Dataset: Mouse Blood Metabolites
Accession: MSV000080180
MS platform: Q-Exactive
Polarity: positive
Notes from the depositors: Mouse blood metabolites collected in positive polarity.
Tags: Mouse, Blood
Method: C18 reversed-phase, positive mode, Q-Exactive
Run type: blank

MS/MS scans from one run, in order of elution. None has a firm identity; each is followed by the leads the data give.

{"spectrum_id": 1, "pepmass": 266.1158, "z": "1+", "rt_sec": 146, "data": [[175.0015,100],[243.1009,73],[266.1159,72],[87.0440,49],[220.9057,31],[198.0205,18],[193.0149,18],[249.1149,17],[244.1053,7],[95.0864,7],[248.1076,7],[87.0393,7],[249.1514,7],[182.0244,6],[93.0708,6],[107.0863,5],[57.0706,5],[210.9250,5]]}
Low-mass fragments fit 107.0863 C8H11+, 95.0864 C7H11+, 93.0708 C7H9+, 87.0440 C4H7O2+, 57.0706 C4H9+. No formula scored well. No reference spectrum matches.

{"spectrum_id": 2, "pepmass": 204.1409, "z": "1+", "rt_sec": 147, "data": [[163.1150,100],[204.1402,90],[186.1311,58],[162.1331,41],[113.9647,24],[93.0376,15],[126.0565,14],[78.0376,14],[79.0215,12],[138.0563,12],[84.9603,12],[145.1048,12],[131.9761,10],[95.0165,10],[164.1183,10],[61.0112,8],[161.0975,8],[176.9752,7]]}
Mass differences fit H2O to 186.1311. Candidate ion formulas, none certain: C10H22NOS+ (55% of fragment height). If right, neutral C10H21NOS, [M+H]+. Assuming C10H22NOS+: assigned ions: 186.1311 C10H20NS+, 163.1150 C8H19OS+, 162.1331 C8H20NS+, 145.1048 C8H17S+, 93.0376 C3H9OS+, 79.0215 C2H7OS+, 78.0376 C2H8NS+, 61.0112 C2H5S+. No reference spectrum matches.

{"spectrum_id": 3, "pepmass": 213.1477, "z": "1+", "rt_sec": 147, "data": [[213.1484,100,"C12H21O3+ (precursor)"],[88.0767,53],[95.0159,38],[137.0965,36,"C9H13O+ (C3H8O2 lost)"],[83.0857,36,"C6H11+"],[95.0866,35,"C7H11+"],[121.1014,35,"C9H13+ (C3H8O3 lost)"],[81.0708,32,"C6H9+"],[109.1027,31,"C8H13+"],[195.1410,30],[69.0707,29,"C5H9+"],[93.0709,25,"C7H9+"],[149.1346,25],[177.1305,22],[84.9608,21],[123.0818,20,"C8H11O+ (C4H10O2 lost)"],[97.1021,19,"C7H13+"],[57.0708,19,"C4H9+"]]}
The ion is C12H21O3+. (p = 0.92)

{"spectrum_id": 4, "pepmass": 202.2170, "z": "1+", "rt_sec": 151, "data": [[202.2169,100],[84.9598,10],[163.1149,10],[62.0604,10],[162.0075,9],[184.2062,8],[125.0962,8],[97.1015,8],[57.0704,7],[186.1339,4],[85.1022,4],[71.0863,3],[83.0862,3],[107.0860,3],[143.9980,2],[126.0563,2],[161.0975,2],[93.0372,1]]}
Best ion formula, uncertain: C12H28NO+.

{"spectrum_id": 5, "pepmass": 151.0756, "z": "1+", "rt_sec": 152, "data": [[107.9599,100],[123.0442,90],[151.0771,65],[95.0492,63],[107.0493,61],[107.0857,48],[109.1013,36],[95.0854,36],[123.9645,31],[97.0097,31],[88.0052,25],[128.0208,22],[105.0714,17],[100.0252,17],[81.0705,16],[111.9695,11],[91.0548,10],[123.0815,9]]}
Mass differences fit C2H4 to 123.0442, CO2 to 107.0857, CH2O2 to 105.0714, C2H4O2 to 91.0548. Low-mass fragments fit 81.0705 C6H9+. No formula scored well. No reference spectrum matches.

{"spectrum_id": 6, "pepmass": 466.2278, "z": "1+", "rt_sec": 153, "data": [[69.0338,100,"C4H5O+"],[155.0704,39,"C8H11O3+"],[87.0441,23,"C4H7O2+"],[173.0811,13,"C8H13O4+"],[259.1176,11,"C12H19O6+"],[191.0922,7,"C8H15O5+"],[277.1279,7,"C12H21O7+"],[105.0546,6,"C4H9O3+"],[156.0734,5],[70.0377,4],[241.1110,4],[260.1241,1],[345.1576,1],[278.1321,1]]}
Tentatively CC(O)CC(=O)OC(C)CC(=O)OC(C)CC(=O)OC(C)CC(=O)OC(C)CC(=O)O (C20H32O11, [M+NH4]+). Class: Carboxylic acids and derivatives. (p = 0.68).
Ranked candidates for C20H32O11 [M+NH4]+: CC(O)CC(=O)OC(C)CC(=O)OC(C)CC(=O)OC(C)CC(=O)OC(C)CC(=O)O (0.68) | other (0.32)

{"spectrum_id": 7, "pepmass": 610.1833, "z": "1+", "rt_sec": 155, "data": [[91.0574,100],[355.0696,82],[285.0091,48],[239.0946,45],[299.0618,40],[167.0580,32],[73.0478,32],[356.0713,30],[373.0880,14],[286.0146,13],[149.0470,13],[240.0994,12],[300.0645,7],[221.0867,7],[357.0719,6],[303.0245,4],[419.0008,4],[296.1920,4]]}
Reads as siloxane background ion. (p = 0.95)

{"spectrum_id": 8, "pepmass": 232.1911, "z": "1+", "rt_sec": 157, "data": [[69.0701,100,"C5H9+"],[83.0856,93,"C6H11+"],[72.0446,50,"C3H6NO+"],[95.0857,41,"C7H11+"],[81.0700,36,"C6H9+"],[93.0699,35,"C7H9+"],[100.0759,35,"C5H10NO+"],[97.0658,33,"C6H9O+"],[57.0708,31,"C4H9+"],[149.1346,29,"C11H17+ (CH9NO3 lost)"],[55.0551,29,"C4H7+"],[107.0870,28,"C8H11+"],[114.0928,25,"C6H12NO+"],[67.0550,24,"C5H7+"],[86.0611,22,"C4H8NO+"],[71.0864,22,"C5H11+"],[121.1023,20,"C9H13+"],[109.1025,19,"C8H13+"]]}
Likely formula C12H25NO3 ([M+H]+, ion C12H26NO3+). (p = 0.81)

{"spectrum_id": 9, "pepmass": 291.2163, "z": "1+", "rt_sec": 158, "data": [[57.0340,100,"C3H5O+"],[59.0496,23,"C3H7O+"],[157.1223,15,"C9H17O2+"],[99.0804,13,"C6H11O+"],[115.0755,11,"C6H11O2+"],[81.0699,7,"C6H9+"],[97.0658,4],[117.0922,4],[58.0375,2],[69.0704,1],[158.1268,1],[87.0444,1],[101.0967,1],[100.0844,1]]}
[M+H]+ of C15H30O5; a weak lead is C=CCOCC(C)OCC(C)OCC(C)OCC(C)O or something close to it. (p = 0.51).
Ranked candidates for C15H30O5 [M+H]+: C=CCOCC(C)OCC(C)OCC(C)OCC(C)O (0.40) | 2-[2-[2-(2-prop-2-enoxypropoxy)propoxy]propoxy]propan-1-ol, C=CCOC(C)COC(C)COC(C)COC(C)CO (0.18) | other (0.42)

{"spectrum_id": 10, "pepmass": 412.2932, "z": "1+", "rt_sec": 161, "data": [[59.0496,100,"C3H7O+"],[87.0441,42,"C4H7O2+"],[117.0911,38,"C6H13O2+"],[69.0451,21],[175.1354,12],[57.0342,8,"C3H5O+"],[233.1785,3],[95.0166,3],[229.1458,3],[60.0531,2],[208.9928,2],[99.0817,2],[81.0707,2],[101.9093,2],[89.0600,2],[114.9275,2],[124.1470,2]]}
Best ion formula, uncertain: C19H42NO8+. (p = 0.66).
Ranked candidates for C19H38O8 [M+NH4]+: CC(COC(C)COC(C)COC(C)COC(C)COC(C)CO)OC=O (in silico) (0.10) | CC(O)COC(C)COC(C)COC(C)COC(C)COC(C)COC=O (in silico) (0.06) | other (0.84)

{"spectrum_id": 11, "pepmass": 498.3635, "z": "1+", "rt_sec": 164, "data": [[59.0496,100,"C3H7O+"],[117.0911,38,"C6H13O2+"],[115.0755,28,"C6H11O2+"],[175.1330,16,"C9H19O3+"],[57.0339,9,"C3H5O+"],[233.1747,6,"C12H25O4+"],[97.0649,4,"C6H9O+"],[447.3468,3],[101.0963,3],[60.0528,3],[99.0814,3],[173.1203,2],[118.0959,2],[116.0801,2],[231.1629,2]]}
Likely formula C24H48O9 ([M+NH4]+, ion C24H52NO9+). (p = 0.88)

{"spectrum_id": 12, "pepmass": 552.2669, "z": "1+", "rt_sec": 164, "data": [[69.0338,100,"C4H5O+"],[155.0704,34,"C8H11O3+"],[87.0442,14,"C4H7O2+"],[173.0811,10,"C8H13O4+"],[259.1182,8,"C12H19O6+"],[191.0941,5],[70.0378,5],[241.1102,5],[345.1593,4],[105.0557,2],[58.9612,2],[277.1320,2],[136.0097,2],[156.0749,2],[117.9986,2],[64.9780,1],[363.1708,1],[425.4048,1]]}
Likely CC(O)CC(=O)OC(C)CC(=O)OC(C)CC(=O)OC(C)CC(=O)OC(C)CC(=O)OC(C)CC(=O)O (C24H38O13, [M+NH4]+). (p = 0.79).
Ranked candidates for C24H38O13 [M+NH4]+: CC(O)CC(=O)OC(C)CC(=O)OC(C)CC(=O)OC(C)CC(=O)OC(C)CC(=O)OC(C)CC(=O)O (0.79) | other (0.21)

{"spectrum_id": 13, "pepmass": 557.2255, "z": "1+", "rt_sec": 164, "data": [[557.2200,100,"C24H38NaO13+ (precursor)"],[59.0496,85,"C3H7O+"],[281.0989,63],[195.0661,50,"C10H11O4+"],[299.1145,37,"C14H19O7+"],[367.1433,28,"C18H23O8+"],[117.0925,27,"C6H13O2+"],[117.0558,27,"C5H9O3+"],[213.0753,23],[385.1529,21,"C18H25O9+"],[471.1891,9],[58.9613,9],[136.0098,8],[282.1065,8],[133.0887,7],[115.0767,7,"C6H11O2+"],[64.9781,6],[103.0593,6]]}
Likely CC(O)CC(=O)OC(C)CC(=O)OC(C)CC(=O)OC(C)CC(=O)OC(C)CC(=O)OC(C)CC(=O)O (C24H38O13, [M+Na]+). Another ion of the same compound would help confirm this. (p = 0.71)

{"spectrum_id": 14, "pepmass": 256.2635, "z": "1+", "rt_sec": 164, "data": [[256.2632,100,"C16H34NO+ (precursor)"],[240.2684,52],[69.0702,13,"C5H9+"],[83.0856,10,"C6H11+"],[97.1012,9,"C7H13+"],[95.0855,8,"C7H11+"],[57.0704,8,"C4H9+"],[85.0649,8,"C5H9O+"],[81.0700,6,"C6H9+"],[71.0495,6,"C4H7O+"],[109.1012,5,"C8H13+"],[55.0547,5,"C4H7+"],[71.0858,4,"C5H11+"],[123.1174,4,"C9H15+"],[99.0806,4,"C6H11O+"],[57.0343,4,"C3H5O+"],[240.2000,3],[111.1179,3,"C8H15+"]]}
The ion is C16H34NO+. (p = 1.00)

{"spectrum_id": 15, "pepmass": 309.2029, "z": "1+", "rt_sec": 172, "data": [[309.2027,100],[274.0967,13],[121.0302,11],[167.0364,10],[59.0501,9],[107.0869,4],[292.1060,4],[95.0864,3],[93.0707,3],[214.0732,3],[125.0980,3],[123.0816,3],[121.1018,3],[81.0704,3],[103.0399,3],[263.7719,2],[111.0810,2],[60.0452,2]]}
Low-mass fragments fit 125.0980 C8H13O+, 121.1018 C9H13+, 107.0869 C8H11+, 95.0864 C7H11+, 93.0707 C7H9+, 60.0452 C2H6NO+, 59.0501 C3H7O+. No formula scored well. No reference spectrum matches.
